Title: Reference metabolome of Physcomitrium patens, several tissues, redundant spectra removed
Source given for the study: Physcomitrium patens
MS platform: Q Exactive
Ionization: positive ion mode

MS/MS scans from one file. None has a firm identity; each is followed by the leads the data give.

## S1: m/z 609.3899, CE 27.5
(79.0546 5) C6H7+
(79.9258 5)
(81.0707 5) C6H9+
(91.0546 5) C7H7+
(105.0704 6) C8H9+
(121.0645 5) C8H9O+
(122.0729 25) C8H10O+•
(135.0435 5) C8H7O2+
(152.0705 5) C8H10NO2+
(153.0546 7) C8H9O3+
(160.1068 5)
(180.1381 7) C11H18NO+
(185.0954 7)
(199.0739 5)
(213.0912 16) C14H13O2+
(259.0963 10) C15H15O4+
(271.0963 21) C16H15O4+
(273.1120 100) C16H17O4+
(578.8975 6)
(600.0246 5)
[M+H]+ of C36H52N2O6; a weak lead is COc1cc(CNC(=O)CCCCC=CC(C)C)ccc1Oc1cc(CNC(=O)CCCCC=CC(C)C)cc(OC)c1O or something close to it. (p = 0.51).
Candidates for C36H52N2O6 [M+H]+, with the chance of each: COc1cc(CNC(=O)CCCCC=CC(C)C)ccc1Oc1cc(CNC(=O)CCCCC=CC(C)C)cc(OC)c1O 0.21; not listed 0.79

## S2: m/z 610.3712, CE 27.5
(60.0816 9) C3H10N+
(71.0737 5)
(86.0970 42) C5H12N+
(98.9845 3)
(104.1073 3)
(124.9999 24) C2H6O4P+
(184.0733 100) C5H15NO4P+
(610.3705 7) C29H57NO10P+ precursor
A weak lead: PC 21:1;O2, C29H56NO10P, [M+H]+. (p = 0.97)

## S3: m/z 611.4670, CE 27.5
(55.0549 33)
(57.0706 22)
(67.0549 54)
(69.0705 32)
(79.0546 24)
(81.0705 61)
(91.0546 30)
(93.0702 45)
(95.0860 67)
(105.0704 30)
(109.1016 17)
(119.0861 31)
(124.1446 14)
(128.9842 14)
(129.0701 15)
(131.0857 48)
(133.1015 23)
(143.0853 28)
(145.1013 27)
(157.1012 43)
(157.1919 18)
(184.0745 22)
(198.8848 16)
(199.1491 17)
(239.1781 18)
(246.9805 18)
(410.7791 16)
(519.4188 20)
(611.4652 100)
Small ions: 157.1012 C12H13+, 145.1013 C11H13+, 133.1015 C10H13+, 131.0857 C10H11+, 129.0701 C10H9+, 119.0861 C9H11+, 109.1016 C8H13+, 105.0704 C8H9+, 95.0860 C7H11+, 93.0702 C7H9+, 91.0546 C7H7+, 81.0705 C6H9+, 79.0546 C6H7+, 69.0705 C5H9+. Possible markers: 91.0546 (benzyl or tropylium).

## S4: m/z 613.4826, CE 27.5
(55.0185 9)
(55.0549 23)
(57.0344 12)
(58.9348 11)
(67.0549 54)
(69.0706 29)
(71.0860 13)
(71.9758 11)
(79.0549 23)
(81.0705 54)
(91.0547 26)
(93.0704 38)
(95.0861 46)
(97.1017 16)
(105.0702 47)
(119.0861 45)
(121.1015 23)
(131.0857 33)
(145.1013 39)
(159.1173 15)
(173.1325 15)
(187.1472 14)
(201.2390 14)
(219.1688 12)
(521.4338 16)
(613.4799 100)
Ranked ion formulas (unconfirmed): C39H65O5+ 0.87. The first would be C39H64O5 as [M+H]+. Assuming C39H65O5+: peaks explained: 173.1325 C13H17+, 159.1173 C12H15+, 145.1013 C11H13+, 131.0857 C10H11+, 121.1015 C9H13+, 119.0861 C9H11+, 105.0702 C8H9+, 97.1017 C7H13+, 95.0861 C7H11+, 93.0704 C7H9+, 91.0547 C7H7+, 81.0705 C6H9+, 79.0549 C6H7+, 71.0860 C5H11+, 69.0706 C5H9+, 67.0549 C5H7+, 57.0344 C3H5O+, 55.0549 C4H7+, 55.0185 C3H3O+. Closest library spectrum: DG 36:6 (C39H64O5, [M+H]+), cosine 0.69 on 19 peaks; too weak to name it.

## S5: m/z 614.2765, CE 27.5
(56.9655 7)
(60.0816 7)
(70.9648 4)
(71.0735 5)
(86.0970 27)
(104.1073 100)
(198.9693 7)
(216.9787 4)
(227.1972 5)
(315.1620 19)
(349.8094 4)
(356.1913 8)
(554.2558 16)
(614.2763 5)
Precursor loses C2H4O2 to 554.2558. Small ions: 104.1073 C5H14NO+, 86.0970 C5H12N+. Possible markers: 104.1073 (choline), 86.0970 (leucine or isoleucine immonium).

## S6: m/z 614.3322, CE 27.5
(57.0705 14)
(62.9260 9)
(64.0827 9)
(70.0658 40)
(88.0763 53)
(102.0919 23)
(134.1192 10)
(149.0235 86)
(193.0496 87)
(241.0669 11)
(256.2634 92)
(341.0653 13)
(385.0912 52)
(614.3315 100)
Small ions: 102.0919 C5H12NO+, 88.0763 C4H10NO+, 57.0705 C4H9+.

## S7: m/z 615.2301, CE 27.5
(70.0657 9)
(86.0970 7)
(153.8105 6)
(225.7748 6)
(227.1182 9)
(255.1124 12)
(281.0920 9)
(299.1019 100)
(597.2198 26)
Precursor loses H2O to 597.2198. Small ions: 86.0970 C5H12N+, 70.0657 C4H8N+.

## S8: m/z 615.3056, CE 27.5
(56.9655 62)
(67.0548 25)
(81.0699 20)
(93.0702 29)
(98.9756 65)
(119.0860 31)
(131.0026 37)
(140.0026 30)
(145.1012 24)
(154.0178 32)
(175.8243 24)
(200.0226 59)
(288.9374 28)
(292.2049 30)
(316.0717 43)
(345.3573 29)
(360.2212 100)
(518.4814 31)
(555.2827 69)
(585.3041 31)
Small ions: 145.1012 C11H13+, 119.0860 C9H11+, 93.0702 C7H9+, 81.0699 C6H9+, 67.0548 C5H7+.

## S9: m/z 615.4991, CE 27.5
(55.0550 35) C4H7+
(57.0706 15) C4H9+
(67.0549 52) C5H7+
(69.0705 32) C5H9+
(79.0548 32) C6H7+
(81.0704 61) C6H9+
(83.0859 28) C6H11+
(89.0600 34)
(91.0548 33) C7H7+
(93.0704 39) C7H9+
(95.0860 48) C7H11+
(105.0703 30) C8H9+
(107.0862 27) C8H11+
(109.1010 23) C8H13+
(119.0861 35) C9H11+
(121.1016 22) C9H13+
(123.1171 12) C9H15+
(130.0873 13)
(131.0861 19) C10H11+
(133.0860 25)
(133.1013 28) C10H13+
(145.1013 23) C11H13+
(173.1323 14) C13H17+
(250.9893 12)
(335.9685 17)
(524.5899 13)
(615.4968 100) C39H67O5+ precursor
C39H67O5+; most likely C39H66O5 as [M+H]+. No structure assigned. (p = 0.87)

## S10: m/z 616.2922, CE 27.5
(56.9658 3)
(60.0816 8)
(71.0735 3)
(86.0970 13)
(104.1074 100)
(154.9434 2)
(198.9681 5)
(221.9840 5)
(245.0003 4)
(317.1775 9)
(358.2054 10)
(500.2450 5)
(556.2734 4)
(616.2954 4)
Small ions: 104.1074 C5H14NO+, 86.0970 C5H12N+. Possible markers: 104.1074 (choline).

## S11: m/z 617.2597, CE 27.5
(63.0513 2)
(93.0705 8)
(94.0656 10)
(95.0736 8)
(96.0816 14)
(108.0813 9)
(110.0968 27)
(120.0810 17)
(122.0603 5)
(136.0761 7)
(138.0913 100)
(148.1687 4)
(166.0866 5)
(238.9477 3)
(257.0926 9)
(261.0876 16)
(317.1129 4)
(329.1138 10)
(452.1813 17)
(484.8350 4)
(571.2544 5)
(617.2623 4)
Small ions: 166.0866 C9H12NO2+, 138.0913 C8H12NO+, 136.0761 C8H10NO+, 120.0810 C8H10N+, 110.0968 C7H12N+, 108.0813 C7H10N+, 94.0656 C6H8N+, 93.0705 C7H9+. Possible markers: 120.0810 (phenylalanine immonium). Ranked ion formulas (unconfirmed): C33H37N4O8+ 0.18.

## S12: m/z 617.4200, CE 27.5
(55.0550 16) C4H7+
(57.0708 17) C4H9+
(67.0549 40) C5H7+
(71.9718 16)
(81.0702 49) C6H9+
(82.0615 17)
(91.0548 59) C7H7+
(93.0703 63) C7H9+
(95.0862 33) C7H11+
(105.0703 79) C8H9+
(107.0862 26) C8H11+
(117.0706 27) C9H9+
(119.0860 65) C9H11+
(121.1015 41) C9H13+
(123.0805 38) C8H11O+
(133.1016 28) C10H13+
(135.0805 28) C9H11O+
(137.0961 19) C9H13O+
(142.0783 22) C11H10+•
(143.0862 20) C11H11+
(145.1014 45) C11H13+
(147.0806 26) C10H11O+
(151.0764 27) C9H11O2+
(156.0936 22) C12H12+•
(157.1013 38) C12H13+
(159.1175 23) C12H15+
(163.1126 23) C11H15O+
(165.0911 67) C10H13O2+
(167.1068 44) C10H15O2+
(169.1013 28) C13H13+
(203.1422 22)
(221.1530 100)
(261.9337 20)
(286.1917 35)
(406.8886 20)
(617.4191 45) C40H57O5+ precursor
C40H57O5+; most likely C40H56O5 as [M+H]+. No structure assigned. (p = 0.93)

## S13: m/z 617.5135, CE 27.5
(55.0550 25) C4H7+
(57.0705 34) C4H9+
(67.0549 50) C5H7+
(69.0704 49) C5H9+
(78.9980 22)
(81.0705 87) C6H9+
(91.0548 32) C7H7+
(93.0704 56) C7H9+
(95.0859 62) C7H11+
(107.0856 41) C8H11+
(119.0856 34) C9H11+
(160.8380 31)
(318.0308 30)
(356.2976 31)
(471.7959 29)
(617.5169 100) C39H69O5+ precursor
Best ion formula, uncertain: C39H69O5+. (p = 0.89)

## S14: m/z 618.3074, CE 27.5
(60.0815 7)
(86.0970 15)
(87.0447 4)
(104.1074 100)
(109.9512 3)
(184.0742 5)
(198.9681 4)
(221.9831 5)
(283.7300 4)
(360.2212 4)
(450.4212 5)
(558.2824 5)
Small ions: 104.1074 C5H14NO+, 86.0970 C5H12N+. Possible markers: 104.1074 (choline).

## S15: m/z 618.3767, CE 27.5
(60.0817 9) C3H10N+
(71.0737 4)
(81.0707 3)
(86.0970 38) C5H12N+
(104.1075 4) C5H14NO+
(124.9999 21) C2H6O4P+
(184.0733 100) C5H15NO4P+
(191.8483 2)
(354.7888 2)
(487.5366 2)
Best ion formula, uncertain: C31H57NO9P+. (p = 0.62)

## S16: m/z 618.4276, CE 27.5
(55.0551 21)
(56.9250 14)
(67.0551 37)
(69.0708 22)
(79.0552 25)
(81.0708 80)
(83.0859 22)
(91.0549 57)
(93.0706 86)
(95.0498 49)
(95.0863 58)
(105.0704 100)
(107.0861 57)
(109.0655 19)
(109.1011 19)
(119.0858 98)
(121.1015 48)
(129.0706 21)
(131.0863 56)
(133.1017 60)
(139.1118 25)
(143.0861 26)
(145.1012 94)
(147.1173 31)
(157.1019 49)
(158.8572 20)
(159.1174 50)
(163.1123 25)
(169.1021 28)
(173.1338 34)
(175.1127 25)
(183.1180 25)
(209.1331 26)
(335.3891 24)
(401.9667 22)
Small ions: 169.1021 C13H13+, 163.1123 C11H15O+, 159.1174 C12H15+, 157.1019 C12H13+, 147.1173 C11H15+, 145.1012 C11H13+, 143.0861 C11H11+, 139.1118 C9H15O+, 133.1017 C10H13+, 131.0863 C10H11+, 129.0706 C10H9+, 121.1015 C9H13+, 119.0858 C9H11+, 109.1011 C8H13+, 109.0655 C7H9O+, 107.0861 C8H11+, 105.0704 C8H9+, 95.0498 C6H7O+, 93.0706 C7H9+, 91.0549 C7H7+, 83.0859 C6H11+. Possible markers: 91.0549 (benzyl or tropylium).
